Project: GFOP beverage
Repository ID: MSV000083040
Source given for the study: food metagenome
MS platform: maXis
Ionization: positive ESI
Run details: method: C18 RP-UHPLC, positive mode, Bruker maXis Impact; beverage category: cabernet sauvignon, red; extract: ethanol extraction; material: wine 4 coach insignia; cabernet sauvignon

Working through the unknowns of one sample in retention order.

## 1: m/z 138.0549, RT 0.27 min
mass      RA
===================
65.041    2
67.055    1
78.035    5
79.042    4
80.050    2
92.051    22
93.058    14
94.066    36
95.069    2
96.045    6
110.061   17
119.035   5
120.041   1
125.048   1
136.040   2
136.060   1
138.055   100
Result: The ion is C7H8NO2+. Likely class: Pyridines and derivatives. A better scan would help confirm this. (p = 0.98).
Peak assignments: 78.035 = C5H4N+ (C2H4O2 lost); 79.042 = C5H5N+•; 80.050 = C5H6N+ (C2H2O2 lost); 93.058 = C6H7N+•; 94.066 = C6H8N+ (CO2 lost); 96.045 = C5H6NO+ (C2H2O lost); 110.061 = C6H8NO+ (CO lost); 138.055 = precursor

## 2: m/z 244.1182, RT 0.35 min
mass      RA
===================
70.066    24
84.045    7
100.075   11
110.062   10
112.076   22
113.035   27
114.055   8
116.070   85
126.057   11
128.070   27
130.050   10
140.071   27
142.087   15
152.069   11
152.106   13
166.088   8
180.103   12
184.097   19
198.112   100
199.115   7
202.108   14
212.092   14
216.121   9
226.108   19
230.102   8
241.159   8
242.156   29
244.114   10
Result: Tentative composition C11H18NO5+. (p = 0.83).
Peak assignments: 84.045 = C4H6NO+ (C7H12O4 lost); 112.076 = C6H10NO+ (C5H8O4 lost); 114.055 = C5H8NO2+ (C6H10O3 lost); 116.070 = C5H10NO2+ (C6H8O3 lost); 128.070 = C6H10NO2+ (C5H8O3 lost); 130.050 = C5H8NO3+ (C6H10O2 lost); 140.071 = C7H10NO2+ (C4H8O3 lost); 142.087 = C7H12NO2+ (C4H6O3 lost); 180.103 = C10H14NO2+ (CH2O2 + H2O lost); 184.097 = C9H14NO3+ (C2H4O2 lost); 202.108 = C9H16NO4+ (C2H2O lost); 212.092 = C10H14NO4+ (CH4O lost); 226.108 = C11H16NO4+ (H2O lost); 230.102 = C10H16NO5+ (CH2 lost)

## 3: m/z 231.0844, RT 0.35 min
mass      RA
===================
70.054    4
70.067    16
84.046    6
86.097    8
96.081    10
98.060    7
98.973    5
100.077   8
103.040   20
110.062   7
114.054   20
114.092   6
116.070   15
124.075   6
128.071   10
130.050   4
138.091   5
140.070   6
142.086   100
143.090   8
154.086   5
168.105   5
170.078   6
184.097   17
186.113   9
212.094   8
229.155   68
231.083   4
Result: Fragments with one fitting formula: 138.091 C8H12NO+, 128.071 C6H10NO2+, 114.054 C5H8NO2+, 98.060 C5H8NO+, 96.081 C6H10N+.
